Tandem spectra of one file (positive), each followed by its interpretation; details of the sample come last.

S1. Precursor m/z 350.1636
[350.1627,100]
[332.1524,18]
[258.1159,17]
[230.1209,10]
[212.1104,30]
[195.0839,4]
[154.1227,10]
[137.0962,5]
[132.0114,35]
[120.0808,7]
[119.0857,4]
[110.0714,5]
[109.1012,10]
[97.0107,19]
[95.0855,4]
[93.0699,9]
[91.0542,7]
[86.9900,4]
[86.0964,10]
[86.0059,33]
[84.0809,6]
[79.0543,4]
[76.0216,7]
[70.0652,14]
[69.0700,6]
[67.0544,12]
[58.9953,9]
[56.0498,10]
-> C15H28NO6S+; most likely C15H27NO6S as [M+H]+. No structure assigned. Likely class: Carboxylic acids and derivatives. Confidence 0.90. Retention 135 s.
Chance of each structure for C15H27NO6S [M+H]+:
- O=C(CCCCCCCC1NC(C(=O)O)CS1)OCC(O)CO (in silico) 0.22
- something else 0.78
Peak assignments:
- 350.1627: C15H28NO6S+ precursor
- 332.1524: C15H26NO5S+ (loss of H2O)
- 258.1159: C12H20NO3S+ (loss of C3H8O3)
- 230.1209: C11H20NO2S+
- 212.1104: C11H18NOS+
- 154.1227: C9H16NO+
- 137.0962: C9H13O+
- 132.0114: C4H6NO2S+
- 120.0808: C8H10N+
- 119.0857: C9H11+
- 109.1012: C8H13+
- 97.0107: C5H5S+
- 95.0855: C7H11+
- 93.0699: C7H9+
- 91.0542: C7H7+
- 86.9900: C3H3OS+
- 86.0964: C5H12N+
- 86.0059: C3H4NS+
- 84.0809: C5H10N+
- 79.0543: C6H7+
- 76.0216: C2H6NS+
- 70.0652: C4H8N+
- 69.0700: C5H9+
- 67.0544: C5H7+
- 58.9953: C2H3S+
- 56.0498: C3H6N+

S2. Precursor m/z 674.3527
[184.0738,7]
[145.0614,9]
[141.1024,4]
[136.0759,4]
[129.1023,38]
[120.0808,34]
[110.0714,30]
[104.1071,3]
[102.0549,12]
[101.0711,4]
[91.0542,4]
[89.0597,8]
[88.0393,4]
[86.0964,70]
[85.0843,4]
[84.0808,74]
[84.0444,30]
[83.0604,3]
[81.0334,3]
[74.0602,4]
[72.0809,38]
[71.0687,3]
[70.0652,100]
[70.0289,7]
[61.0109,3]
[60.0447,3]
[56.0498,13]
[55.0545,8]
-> Ion formula probably C37H48N5O7+. This spectrum alone may not be enough to confirm it. Confidence 0.55. Retention 144 s.
Peak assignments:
- 145.0614: C5H9N2O3+
- 136.0759: C8H10NO+
- 129.1023: C6H13N2O+
- 120.0808: C8H10N+
- 110.0714: C5H8N3+
- 102.0549: C4H8NO2+
- 91.0542: C7H7+
- 86.0964: C5H12N+
- 84.0808: C5H10N+
- 84.0444: C4H6NO+
- 74.0602: C3H8NO+
- 72.0809: C4H10N+
- 70.0652: C4H8N+
- 70.0289: C3H4NO+
- 56.0498: C3H6N+
- 55.0545: C4H7+

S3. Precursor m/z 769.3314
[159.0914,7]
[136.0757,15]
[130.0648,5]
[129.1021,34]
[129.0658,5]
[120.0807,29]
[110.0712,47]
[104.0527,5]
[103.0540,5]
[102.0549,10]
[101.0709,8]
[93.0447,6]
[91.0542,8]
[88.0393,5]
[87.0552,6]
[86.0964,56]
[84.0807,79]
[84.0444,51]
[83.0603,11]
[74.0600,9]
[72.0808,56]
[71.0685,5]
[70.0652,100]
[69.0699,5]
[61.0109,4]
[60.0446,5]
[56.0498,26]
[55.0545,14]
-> Low-mass fragments fit 159.0914 C10H11N2+, 136.0757 C8H10NO+, 129.1021 C6H13N2O+, 129.0658 C5H9N2O2+, 120.0807 C8H10N+, 110.0712 C5H8N3+, 102.0549 C4H8NO2+, 101.0709 C4H9N2O+, 93.0447 C5H5N2+, 91.0542 C7H7+, 87.0552 C3H7N2O+, 86.0964 C5H12N+, 84.0807 C5H10N+, 84.0444 C4H6NO+, 83.0603 C4H7N2+, 74.0600 C3H8NO+, 72.0808 C4H10N+, 70.0652 C4H8N+, 69.0699 C5H9+, 56.0498 C3H6N+, 55.0545 C4H7+. Commonly read as 120.0807 (phenylalanine immonium), 110.0712 (histidine immonium), 86.0964 (leucine or isoleucine immonium), though other structures fit. Retention 145 s.

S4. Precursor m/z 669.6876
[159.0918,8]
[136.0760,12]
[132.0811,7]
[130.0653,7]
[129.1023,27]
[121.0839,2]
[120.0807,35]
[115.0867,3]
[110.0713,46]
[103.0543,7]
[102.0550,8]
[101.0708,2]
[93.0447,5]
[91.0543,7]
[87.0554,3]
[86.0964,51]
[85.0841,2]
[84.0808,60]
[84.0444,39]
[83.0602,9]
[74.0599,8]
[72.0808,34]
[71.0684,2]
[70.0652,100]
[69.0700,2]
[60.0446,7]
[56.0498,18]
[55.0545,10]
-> Low-mass fragments fit 159.0918 C10H11N2+, 136.0760 C8H10NO+, 132.0811 C9H10N+, 130.0653 C9H8N+, 129.1023 C6H13N2O+, 120.0807 C8H10N+, 110.0713 C5H8N3+, 103.0543 C8H7+, 102.0550 C4H8NO2+, 93.0447 C5H5N2+, 91.0543 C7H7+, 86.0964 C5H12N+, 84.0808 C5H10N+, 84.0444 C4H6NO+, 83.0602 C4H7N2+, 74.0599 C3H8NO+, 72.0808 C4H10N+, 70.0652 C4H8N+, 60.0446 C2H6NO+, 56.0498 C3H6N+, 55.0545 C4H7+. Commonly read as 120.0807 (phenylalanine immonium), 110.0713 (histidine immonium), 86.0964 (leucine or isoleucine immonium), though other structures fit. Formula candidates: C42H89N2O3+, score 0.23. Retention 146 s.

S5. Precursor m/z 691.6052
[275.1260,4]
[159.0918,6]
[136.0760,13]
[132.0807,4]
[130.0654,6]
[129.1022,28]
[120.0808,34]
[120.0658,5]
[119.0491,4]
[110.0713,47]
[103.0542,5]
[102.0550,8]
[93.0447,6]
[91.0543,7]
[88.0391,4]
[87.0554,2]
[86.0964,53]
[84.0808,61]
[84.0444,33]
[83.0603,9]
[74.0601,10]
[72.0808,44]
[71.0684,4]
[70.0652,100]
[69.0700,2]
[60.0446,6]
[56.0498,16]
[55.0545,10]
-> Low-mass fragments fit 159.0918 C10H11N2+, 136.0760 C8H10NO+, 130.0654 C9H8N+, 129.1022 C6H13N2O+, 120.0808 C8H10N+, 110.0713 C5H8N3+, 102.0550 C4H8NO2+, 93.0447 C5H5N2+, 91.0543 C7H7+, 86.0964 C5H12N+, 84.0808 C5H10N+, 84.0444 C4H6NO+, 83.0603 C4H7N2+, 74.0601 C3H8NO+, 72.0808 C4H10N+, 70.0652 C4H8N+, 60.0446 C2H6NO+, 56.0498 C3H6N+, 55.0545 C4H7+. Commonly read as 120.0808 (phenylalanine immonium), 110.0713 (histidine immonium), 86.0964 (leucine or isoleucine immonium), though other structures fit. Retention 146 s.

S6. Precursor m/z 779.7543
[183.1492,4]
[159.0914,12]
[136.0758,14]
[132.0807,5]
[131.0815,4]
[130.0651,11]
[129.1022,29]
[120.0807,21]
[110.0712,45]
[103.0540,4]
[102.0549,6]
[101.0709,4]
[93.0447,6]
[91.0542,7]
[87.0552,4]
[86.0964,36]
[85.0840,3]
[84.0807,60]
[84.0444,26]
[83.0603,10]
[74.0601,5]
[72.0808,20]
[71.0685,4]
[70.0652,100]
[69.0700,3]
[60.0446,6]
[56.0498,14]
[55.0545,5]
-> Low-mass fragments fit 159.0914 C10H11N2+, 136.0758 C8H10NO+, 132.0807 C9H10N+, 130.0651 C9H8N+, 129.1022 C6H13N2O+, 120.0807 C8H10N+, 110.0712 C5H8N3+, 102.0549 C4H8NO2+, 93.0447 C5H5N2+, 91.0542 C7H7+, 86.0964 C5H12N+, 84.0807 C5H10N+, 84.0444 C4H6NO+, 83.0603 C4H7N2+, 74.0601 C3H8NO+, 72.0808 C4H10N+, 70.0652 C4H8N+, 60.0446 C2H6NO+, 56.0498 C3H6N+. Commonly read as 120.0807 (phenylalanine immonium), 110.0712 (histidine immonium), 86.0964 (leucine or isoleucine immonium), though other structures fit. Retention 146 s.

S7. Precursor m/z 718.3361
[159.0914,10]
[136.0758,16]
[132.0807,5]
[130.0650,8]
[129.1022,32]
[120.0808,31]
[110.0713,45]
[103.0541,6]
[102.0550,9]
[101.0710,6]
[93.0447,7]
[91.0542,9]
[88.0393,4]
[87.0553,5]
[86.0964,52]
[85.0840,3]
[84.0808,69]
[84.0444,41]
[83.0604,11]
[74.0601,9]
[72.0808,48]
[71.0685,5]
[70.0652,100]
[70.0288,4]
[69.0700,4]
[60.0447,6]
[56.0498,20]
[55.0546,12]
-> Low-mass fragments fit 159.0914 C10H11N2+, 136.0758 C8H10NO+, 132.0807 C9H10N+, 130.0650 C9H8N+, 129.1022 C6H13N2O+, 120.0808 C8H10N+, 110.0713 C5H8N3+, 103.0541 C8H7+, 102.0550 C4H8NO2+, 101.0710 C4H9N2O+, 93.0447 C5H5N2+, 91.0542 C7H7+, 87.0553 C3H7N2O+, 86.0964 C5H12N+, 84.0808 C5H10N+, 84.0444 C4H6NO+, 83.0604 C4H7N2+, 74.0601 C3H8NO+, 72.0808 C4H10N+, 70.0652 C4H8N+, 60.0447 C2H6NO+, 56.0498 C3H6N+, 55.0546 C4H7+. Commonly read as 136.0758 (tyrosine immonium), 120.0808 (phenylalanine immonium), 110.0713 (histidine immonium), though other structures fit. Retention 146 s.

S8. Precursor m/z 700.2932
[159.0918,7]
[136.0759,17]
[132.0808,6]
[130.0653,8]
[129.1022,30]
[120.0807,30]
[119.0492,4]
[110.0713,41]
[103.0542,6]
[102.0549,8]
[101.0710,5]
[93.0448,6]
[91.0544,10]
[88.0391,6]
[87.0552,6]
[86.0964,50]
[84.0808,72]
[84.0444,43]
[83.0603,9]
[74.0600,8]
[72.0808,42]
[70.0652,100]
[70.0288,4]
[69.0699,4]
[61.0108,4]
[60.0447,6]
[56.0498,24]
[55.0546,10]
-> Low-mass fragments fit 159.0918 C10H11N2+, 136.0759 C8H10NO+, 132.0808 C9H10N+, 130.0653 C9H8N+, 129.1022 C6H13N2O+, 120.0807 C8H10N+, 110.0713 C5H8N3+, 103.0542 C8H7+, 102.0549 C4H8NO2+, 101.0710 C4H9N2O+, 93.0448 C5H5N2+, 91.0544 C7H7+, 88.0391 C3H6NO2+, 87.0552 C3H7N2O+, 86.0964 C5H12N+, 84.0808 C5H10N+, 84.0444 C4H6NO+, 83.0603 C4H7N2+, 74.0600 C3H8NO+, 72.0808 C4H10N+, 70.0652 C4H8N+, 60.0447 C2H6NO+, 56.0498 C3H6N+, 55.0546 C4H7+. Commonly read as 136.0759 (tyrosine immonium), 120.0807 (phenylalanine immonium), 110.0713 (histidine immonium), though other structures fit. Formula candidates: C31H46N3O15+, score 0.11. Retention 146 s.

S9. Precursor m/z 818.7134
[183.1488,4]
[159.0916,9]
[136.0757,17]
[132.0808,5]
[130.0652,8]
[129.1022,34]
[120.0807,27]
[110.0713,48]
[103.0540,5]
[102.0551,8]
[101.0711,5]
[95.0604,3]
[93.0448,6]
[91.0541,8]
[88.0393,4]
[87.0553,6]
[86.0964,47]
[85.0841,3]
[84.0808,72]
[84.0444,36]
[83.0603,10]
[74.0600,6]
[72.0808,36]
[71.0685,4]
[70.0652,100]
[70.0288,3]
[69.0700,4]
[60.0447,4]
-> Low-mass fragments fit 159.0916 C10H11N2+, 136.0757 C8H10NO+, 130.0652 C9H8N+, 129.1022 C6H13N2O+, 120.0807 C8H10N+, 110.0713 C5H8N3+, 102.0551 C4H8NO2+, 93.0448 C5H5N2+, 91.0541 C7H7+, 87.0553 C3H7N2O+, 86.0964 C5H12N+, 84.0808 C5H10N+, 84.0444 C4H6NO+, 83.0603 C4H7N2+, 74.0600 C3H8NO+, 72.0808 C4H10N+, 70.0652 C4H8N+. Commonly read as 136.0757 (tyrosine immonium), 120.0807 (phenylalanine immonium), 110.0713 (histidine immonium), though other structures fit. Retention 147 s.

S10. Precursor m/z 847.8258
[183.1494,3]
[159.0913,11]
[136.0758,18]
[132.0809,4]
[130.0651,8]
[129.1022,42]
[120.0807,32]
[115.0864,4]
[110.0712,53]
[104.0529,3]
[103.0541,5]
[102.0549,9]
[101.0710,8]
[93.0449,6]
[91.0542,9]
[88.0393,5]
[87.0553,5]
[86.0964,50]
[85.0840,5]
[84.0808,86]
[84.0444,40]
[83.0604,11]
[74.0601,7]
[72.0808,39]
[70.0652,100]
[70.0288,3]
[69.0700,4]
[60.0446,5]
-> Low-mass fragments fit 159.0913 C10H11N2+, 136.0758 C8H10NO+, 130.0651 C9H8N+, 129.1022 C6H13N2O+, 120.0807 C8H10N+, 110.0712 C5H8N3+, 102.0549 C4H8NO2+, 101.0710 C4H9N2O+, 93.0449 C5H5N2+, 91.0542 C7H7+, 87.0553 C3H7N2O+, 86.0964 C5H12N+, 84.0808 C5H10N+, 84.0444 C4H6NO+, 83.0604 C4H7N2+, 74.0601 C3H8NO+, 72.0808 C4H10N+, 70.0652 C4H8N+. Commonly read as 136.0758 (tyrosine immonium), 120.0807 (phenylalanine immonium), 110.0712 (histidine immonium), though other structures fit. Retention 147 s.

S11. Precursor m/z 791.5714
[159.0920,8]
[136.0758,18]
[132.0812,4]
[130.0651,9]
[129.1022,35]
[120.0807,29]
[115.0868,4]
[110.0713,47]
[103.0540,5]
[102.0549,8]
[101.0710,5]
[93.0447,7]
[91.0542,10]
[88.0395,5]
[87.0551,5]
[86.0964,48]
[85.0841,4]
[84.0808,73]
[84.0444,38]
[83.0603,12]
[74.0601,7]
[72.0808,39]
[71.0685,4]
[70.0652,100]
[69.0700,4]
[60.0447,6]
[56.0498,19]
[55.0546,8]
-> Low-mass fragments fit 159.0920 C10H11N2+, 136.0758 C8H10NO+, 130.0651 C9H8N+, 129.1022 C6H13N2O+, 120.0807 C8H10N+, 110.0713 C5H8N3+, 102.0549 C4H8NO2+, 101.0710 C4H9N2O+, 93.0447 C5H5N2+, 91.0542 C7H7+, 87.0551 C3H7N2O+, 86.0964 C5H12N+, 84.0808 C5H10N+, 84.0444 C4H6NO+, 83.0603 C4H7N2+, 74.0601 C3H8NO+, 72.0808 C4H10N+, 70.0652 C4H8N+, 60.0447 C2H6NO+, 56.0498 C3H6N+, 55.0546 C4H7+. Commonly read as 136.0758 (tyrosine immonium), 120.0807 (phenylalanine immonium), 110.0713 (histidine immonium), though other structures fit. Retention 147 s.

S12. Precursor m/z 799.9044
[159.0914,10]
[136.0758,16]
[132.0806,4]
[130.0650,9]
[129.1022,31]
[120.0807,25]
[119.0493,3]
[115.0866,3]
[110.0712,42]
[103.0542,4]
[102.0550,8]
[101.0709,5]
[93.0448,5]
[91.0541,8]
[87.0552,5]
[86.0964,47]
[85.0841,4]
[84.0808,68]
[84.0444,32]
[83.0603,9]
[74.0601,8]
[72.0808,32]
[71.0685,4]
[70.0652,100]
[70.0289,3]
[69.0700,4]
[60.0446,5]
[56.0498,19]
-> Low-mass fragments fit 159.0914 C10H11N2+, 136.0758 C8H10NO+, 130.0650 C9H8N+, 129.1022 C6H13N2O+, 120.0807 C8H10N+, 110.0712 C5H8N3+, 102.0550 C4H8NO2+, 93.0448 C5H5N2+, 91.0541 C7H7+, 86.0964 C5H12N+, 84.0808 C5H10N+, 84.0444 C4H6NO+, 83.0603 C4H7N2+, 74.0601 C3H8NO+, 72.0808 C4H10N+, 70.0652 C4H8N+, 60.0446 C2H6NO+, 56.0498 C3H6N+. Commonly read as 136.0758 (tyrosine immonium), 120.0807 (phenylalanine immonium), 110.0712 (histidine immonium), though other structures fit. Retention 147 s.

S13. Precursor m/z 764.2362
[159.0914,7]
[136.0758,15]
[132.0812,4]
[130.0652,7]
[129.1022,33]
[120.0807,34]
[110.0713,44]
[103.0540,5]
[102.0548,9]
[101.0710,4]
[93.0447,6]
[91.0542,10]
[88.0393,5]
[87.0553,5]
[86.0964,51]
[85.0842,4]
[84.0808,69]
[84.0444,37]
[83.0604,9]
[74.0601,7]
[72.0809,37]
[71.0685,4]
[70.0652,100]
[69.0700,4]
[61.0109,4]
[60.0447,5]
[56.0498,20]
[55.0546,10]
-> Low-mass fragments fit 159.0914 C10H11N2+, 136.0758 C8H10NO+, 130.0652 C9H8N+, 129.1022 C6H13N2O+, 120.0807 C8H10N+, 110.0713 C5H8N3+, 102.0548 C4H8NO2+, 93.0447 C5H5N2+, 91.0542 C7H7+, 87.0553 C3H7N2O+, 86.0964 C5H12N+, 84.0808 C5H10N+, 84.0444 C4H6NO+, 83.0604 C4H7N2+, 74.0601 C3H8NO+, 72.0809 C4H10N+, 70.0652 C4H8N+, 60.0447 C2H6NO+, 56.0498 C3H6N+, 55.0546 C4H7+. Commonly read as 120.0807 (phenylalanine immonium), 110.0713 (histidine immonium), 86.0964 (leucine or isoleucine immonium), though other structures fit. Retention 147 s.

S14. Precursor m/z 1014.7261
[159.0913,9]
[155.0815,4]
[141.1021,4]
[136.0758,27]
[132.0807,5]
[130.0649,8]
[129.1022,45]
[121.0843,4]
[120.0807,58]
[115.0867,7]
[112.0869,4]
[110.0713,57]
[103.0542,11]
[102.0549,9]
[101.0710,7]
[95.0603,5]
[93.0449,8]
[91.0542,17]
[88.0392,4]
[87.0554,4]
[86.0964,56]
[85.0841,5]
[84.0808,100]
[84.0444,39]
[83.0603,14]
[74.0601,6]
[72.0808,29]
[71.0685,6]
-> Low-mass fragments fit 159.0913 C10H11N2+, 136.0758 C8H10NO+, 132.0807 C9H10N+, 130.0649 C9H8N+, 129.1022 C6H13N2O+, 120.0807 C8H10N+, 115.0867 C5H11N2O+, 110.0713 C5H8N3+, 103.0542 C8H7+, 102.0549 C4H8NO2+, 101.0710 C4H9N2O+, 93.0449 C5H5N2+, 91.0542 C7H7+, 86.0964 C5H12N+, 84.0808 C5H10N+, 84.0444 C4H6NO+, 83.0603 C4H7N2+, 74.0601 C3H8NO+, 72.0808 C4H10N+. Commonly read as 136.0758 (tyrosine immonium), 120.0807 (phenylalanine immonium), 110.0713 (histidine immonium), though other structures fit. Retention 148 s.

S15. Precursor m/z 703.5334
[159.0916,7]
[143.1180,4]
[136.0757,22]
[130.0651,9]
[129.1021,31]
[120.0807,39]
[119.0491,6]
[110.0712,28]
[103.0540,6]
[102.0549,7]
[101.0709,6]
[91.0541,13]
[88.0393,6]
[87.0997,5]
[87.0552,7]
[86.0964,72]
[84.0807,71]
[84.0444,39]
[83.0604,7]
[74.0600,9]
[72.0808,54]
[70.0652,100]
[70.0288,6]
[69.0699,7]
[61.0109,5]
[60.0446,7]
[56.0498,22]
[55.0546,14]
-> Low-mass fragments fit 159.0916 C10H11N2+, 136.0757 C8H10NO+, 130.0651 C9H8N+, 129.1021 C6H13N2O+, 120.0807 C8H10N+, 110.0712 C5H8N3+, 103.0540 C8H7+, 102.0549 C4H8NO2+, 101.0709 C4H9N2O+, 91.0541 C7H7+, 88.0393 C3H6NO2+, 87.0552 C3H7N2O+, 86.0964 C5H12N+, 84.0807 C5H10N+, 84.0444 C4H6NO+, 83.0604 C4H7N2+, 74.0600 C3H8NO+, 72.0808 C4H10N+, 70.0652 C4H8N+, 70.0288 C3H4NO+, 69.0699 C5H9+, 60.0446 C2H6NO+, 56.0498 C3H6N+, 55.0546 C4H7+. Commonly read as 136.0757 (tyrosine immonium), 120.0807 (phenylalanine immonium), 110.0712 (histidine immonium), though other structures fit. Retention 148 s.

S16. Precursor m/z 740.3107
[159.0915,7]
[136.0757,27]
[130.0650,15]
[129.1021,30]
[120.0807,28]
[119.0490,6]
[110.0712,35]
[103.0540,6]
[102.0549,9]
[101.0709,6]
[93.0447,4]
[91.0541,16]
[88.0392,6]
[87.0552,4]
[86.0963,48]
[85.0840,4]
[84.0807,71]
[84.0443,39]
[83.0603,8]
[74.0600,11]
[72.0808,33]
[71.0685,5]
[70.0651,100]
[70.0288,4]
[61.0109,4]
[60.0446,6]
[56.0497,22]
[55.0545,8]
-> Low-mass fragments fit 159.0915 C10H11N2+, 136.0757 C8H10NO+, 130.0650 C9H8N+, 129.1021 C6H13N2O+, 120.0807 C8H10N+, 110.0712 C5H8N3+, 103.0540 C8H7+, 102.0549 C4H8NO2+, 101.0709 C4H9N2O+, 91.0541 C7H7+, 88.0392 C3H6NO2+, 86.0963 C5H12N+, 84.0807 C5H10N+, 84.0443 C4H6NO+, 83.0603 C4H7N2+, 74.0600 C3H8NO+, 72.0808 C4H10N+, 70.0651 C4H8N+, 60.0446 C2H6NO+, 56.0497 C3H6N+, 55.0545 C4H7+. Commonly read as 136.0757 (tyrosine immonium), 120.0807 (phenylalanine immonium), 110.0712 (histidine immonium), though other structures fit. Retention 150 s.

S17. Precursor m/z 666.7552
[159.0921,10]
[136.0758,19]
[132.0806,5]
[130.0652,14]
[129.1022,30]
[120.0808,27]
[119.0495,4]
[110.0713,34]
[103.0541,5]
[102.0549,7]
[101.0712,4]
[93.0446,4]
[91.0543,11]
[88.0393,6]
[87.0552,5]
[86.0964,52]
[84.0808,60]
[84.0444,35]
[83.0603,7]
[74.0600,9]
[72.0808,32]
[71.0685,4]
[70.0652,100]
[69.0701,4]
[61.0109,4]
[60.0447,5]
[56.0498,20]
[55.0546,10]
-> Low-mass fragments fit 159.0921 C10H11N2+, 136.0758 C8H10NO+, 130.0652 C9H8N+, 129.1022 C6H13N2O+, 120.0808 C8H10N+, 110.0713 C5H8N3+, 103.0541 C8H7+, 102.0549 C4H8NO2+, 91.0543 C7H7+, 88.0393 C3H6NO2+, 87.0552 C3H7N2O+, 86.0964 C5H12N+, 84.0808 C5H10N+, 84.0444 C4H6NO+, 83.0603 C4H7N2+, 74.0600 C3H8NO+, 72.0808 C4H10N+, 70.0652 C4H8N+, 60.0447 C2H6NO+, 56.0498 C3H6N+, 55.0546 C4H7+. Commonly read as 136.0758 (tyrosine immonium), 120.0808 (phenylalanine immonium), 110.0713 (histidine immonium), though other structures fit. Retention 151 s.

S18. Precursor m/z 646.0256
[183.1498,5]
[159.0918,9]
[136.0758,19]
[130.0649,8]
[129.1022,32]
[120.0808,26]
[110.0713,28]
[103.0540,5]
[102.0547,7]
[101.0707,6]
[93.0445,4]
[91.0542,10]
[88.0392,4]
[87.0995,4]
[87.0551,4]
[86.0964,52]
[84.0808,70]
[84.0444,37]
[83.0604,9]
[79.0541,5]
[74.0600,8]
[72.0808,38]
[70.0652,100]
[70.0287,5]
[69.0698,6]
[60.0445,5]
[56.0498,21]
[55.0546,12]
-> Low-mass fragments fit 159.0918 C10H11N2+, 136.0758 C8H10NO+, 130.0649 C9H8N+, 129.1022 C6H13N2O+, 120.0808 C8H10N+, 110.0713 C5H8N3+, 103.0540 C8H7+, 102.0547 C4H8NO2+, 101.0707 C4H9N2O+, 91.0542 C7H7+, 86.0964 C5H12N+, 84.0808 C5H10N+, 84.0444 C4H6NO+, 83.0604 C4H7N2+, 79.0541 C6H7+, 74.0600 C3H8NO+, 72.0808 C4H10N+, 70.0652 C4H8N+, 69.0698 C5H9+, 56.0498 C3H6N+, 55.0546 C4H7+. Commonly read as 136.0758 (tyrosine immonium), 120.0808 (phenylalanine immonium), 110.0713 (histidine immonium), though other structures fit. Retention 151 s.

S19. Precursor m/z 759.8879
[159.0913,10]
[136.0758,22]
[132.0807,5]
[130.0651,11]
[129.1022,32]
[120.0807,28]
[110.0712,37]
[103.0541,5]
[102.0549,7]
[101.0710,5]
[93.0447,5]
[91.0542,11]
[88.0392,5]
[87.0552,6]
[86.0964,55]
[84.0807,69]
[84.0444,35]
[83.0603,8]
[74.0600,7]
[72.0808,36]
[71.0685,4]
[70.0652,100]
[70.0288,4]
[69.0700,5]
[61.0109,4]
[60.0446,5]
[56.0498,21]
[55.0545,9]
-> Low-mass fragments fit 159.0913 C10H11N2+, 136.0758 C8H10NO+, 130.0651 C9H8N+, 129.1022 C6H13N2O+, 120.0807 C8H10N+, 110.0712 C5H8N3+, 103.0541 C8H7+, 102.0549 C4H8NO2+, 101.0710 C4H9N2O+, 93.0447 C5H5N2+, 91.0542 C7H7+, 88.0392 C3H6NO2+, 87.0552 C3H7N2O+, 86.0964 C5H12N+, 84.0807 C5H10N+, 84.0444 C4H6NO+, 83.0603 C4H7N2+, 74.0600 C3H8NO+, 72.0808 C4H10N+, 70.0652 C4H8N+, 60.0446 C2H6NO+, 56.0498 C3H6N+, 55.0545 C4H7+. Commonly read as 136.0758 (tyrosine immonium), 120.0807 (phenylalanine immonium), 110.0712 (histidine immonium), though other structures fit. Retention 152 s.

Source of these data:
Organism or sample type: Mus musculus
Instrument: Q Exactive
Preparation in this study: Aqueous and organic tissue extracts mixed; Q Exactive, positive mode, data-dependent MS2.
Sample: method: Q Exactive, positive mode, ddMS2; extract: aqueous and organic extracts mixed; material: oesophagus tissue
Dataset: Mice GIMap Oesophagus Positive
